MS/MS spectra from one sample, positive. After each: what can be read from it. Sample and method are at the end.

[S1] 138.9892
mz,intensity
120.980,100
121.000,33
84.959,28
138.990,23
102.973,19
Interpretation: Reads as inorganic or metal-containing ion. This scan alone may not settle the call. Observed at 5.6 min.

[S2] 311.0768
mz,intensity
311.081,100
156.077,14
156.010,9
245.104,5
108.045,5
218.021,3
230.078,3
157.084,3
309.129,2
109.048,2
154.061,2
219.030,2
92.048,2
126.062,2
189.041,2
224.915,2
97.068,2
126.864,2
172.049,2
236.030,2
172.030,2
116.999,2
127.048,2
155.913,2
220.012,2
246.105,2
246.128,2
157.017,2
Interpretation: [M+H]+ of C12H14N4O4S; best candidate, uncertain: Sulfadimethoxine, COc1cc(NS(=O)(=O)c2ccc(N)cc2)nc(OC)n1. This scan alone may not settle the call. Observed at 3.4 min.
Annotated peaks: m/z 92.048 C6H6N+; m/z 108.045 C6H6NO+; m/z 154.061 C6H8N3O2+; m/z 156.010 C6H6NO2S+; m/z 156.077 C6H10N3O2+; m/z 157.017 C4H5N4OS+; m/z 189.041 C8H5N4O2+; m/z 245.104 C12H13N4O2+ (loss of H2O2S); m/z 311.081 C12H15N4O4S+ precursor
Chance of each structure for C12H14N4O4S [M+H]+: Sulfadimethoxine, COc1cc(NS(=O)(=O)c2ccc(N)cc2)nc(OC)n1 0.54; sulphamoprine, COc1cc(OC)nc(NS(=O)(=O)c2ccc(N)cc2)n1 0.15; Sulfadoxine, COc1ncnc(NS(=O)(=O)c2ccc(N)cc2)c1OC 0.11; other 0.20

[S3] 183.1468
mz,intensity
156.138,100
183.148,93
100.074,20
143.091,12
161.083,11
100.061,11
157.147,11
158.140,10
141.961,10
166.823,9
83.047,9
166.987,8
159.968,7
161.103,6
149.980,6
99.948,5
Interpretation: Ion C10H19N2O+, likely [M+H]+ of C10H18N2O; structure open. This scan alone may not settle the call. Observed at 3.3 min.
Annotated peaks: m/z 100.074 C5H10NO+ (loss of C5H9N); m/z 156.138 C9H18NO+ (loss of HCN); m/z 183.148 C10H19N2O+ precursor

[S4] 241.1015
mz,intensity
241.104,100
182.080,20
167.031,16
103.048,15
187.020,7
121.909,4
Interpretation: The ion is C10H18NaO5+. Another ion of the same compound would help confirm this. Observed at 2.9 min.

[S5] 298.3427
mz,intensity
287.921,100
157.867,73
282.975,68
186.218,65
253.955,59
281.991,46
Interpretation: Ion formula probably C20H44N+. This scan alone may not settle the call. Observed at 6.0 min.

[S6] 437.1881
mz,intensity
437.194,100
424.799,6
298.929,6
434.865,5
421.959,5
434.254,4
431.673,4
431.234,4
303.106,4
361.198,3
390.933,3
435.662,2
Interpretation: Ion formula probably C24H30NaO6+. Another ion of the same compound would help confirm this. Observed at 5.2 min.

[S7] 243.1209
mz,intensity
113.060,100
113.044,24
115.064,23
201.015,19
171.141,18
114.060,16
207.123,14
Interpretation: Ion formula probably C12H19O5+. Another ion of the same compound would help confirm this. Observed at 4.5 min.

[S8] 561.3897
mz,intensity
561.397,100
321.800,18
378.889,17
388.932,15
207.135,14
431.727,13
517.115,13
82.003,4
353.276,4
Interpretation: Ion formula probably C28H58NaO9+. Another ion of the same compound would help confirm this. Observed at 6.6 min.

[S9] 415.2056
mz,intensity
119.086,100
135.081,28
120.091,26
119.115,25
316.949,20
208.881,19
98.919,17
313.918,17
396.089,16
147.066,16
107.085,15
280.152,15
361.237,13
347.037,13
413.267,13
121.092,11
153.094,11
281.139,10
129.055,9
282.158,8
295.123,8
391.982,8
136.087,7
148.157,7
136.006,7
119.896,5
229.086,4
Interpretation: Ion formula probably C22H32NaO6+. Observed at 5.2 min.

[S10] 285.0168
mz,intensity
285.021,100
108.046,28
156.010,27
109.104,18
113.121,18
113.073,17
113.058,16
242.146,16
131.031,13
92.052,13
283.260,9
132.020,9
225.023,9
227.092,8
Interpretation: The ion is C10H10ClN4O2S+. This scan alone may not settle the call. Observed at 2.8 min.

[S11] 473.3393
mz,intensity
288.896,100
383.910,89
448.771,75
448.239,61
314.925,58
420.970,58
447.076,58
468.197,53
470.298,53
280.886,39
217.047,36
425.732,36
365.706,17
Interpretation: Ion formula probably C24H50NaO7+. Another ion of the same compound would help confirm this. Observed at 6.6 min.

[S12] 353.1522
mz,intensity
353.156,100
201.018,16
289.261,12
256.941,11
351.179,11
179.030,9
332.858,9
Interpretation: Ion formula probably C16H26NaO7+. Another ion of the same compound would help confirm this. Observed at 4.6 min.

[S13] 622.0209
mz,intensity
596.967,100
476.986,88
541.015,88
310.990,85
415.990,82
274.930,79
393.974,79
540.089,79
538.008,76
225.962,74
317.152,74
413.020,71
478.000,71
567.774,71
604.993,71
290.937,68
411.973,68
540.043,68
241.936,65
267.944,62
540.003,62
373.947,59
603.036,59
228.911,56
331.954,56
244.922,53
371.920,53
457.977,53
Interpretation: Precursor loses NH3 to 604.993. Formula: undetermined. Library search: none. Observed at 5.3 min.

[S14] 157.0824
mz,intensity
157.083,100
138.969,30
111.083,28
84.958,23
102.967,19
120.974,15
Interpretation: Ion formula probably C6H14NaO3+. Another ion of the same compound would help confirm this. Observed at 1.2 min.

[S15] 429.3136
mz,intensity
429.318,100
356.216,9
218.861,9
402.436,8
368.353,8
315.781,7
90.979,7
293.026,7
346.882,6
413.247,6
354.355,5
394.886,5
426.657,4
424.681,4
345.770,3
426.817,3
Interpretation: Ion formula probably C22H46NaO6+. Another ion of the same compound would help confirm this. Observed at 6.6 min.

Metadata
MS platform: maXis
Study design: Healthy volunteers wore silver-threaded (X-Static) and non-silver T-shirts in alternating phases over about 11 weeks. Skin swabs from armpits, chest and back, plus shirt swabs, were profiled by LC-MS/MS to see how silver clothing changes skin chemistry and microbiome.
Run type: blank
Method: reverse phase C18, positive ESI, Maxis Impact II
Project: Lululemon clothes study
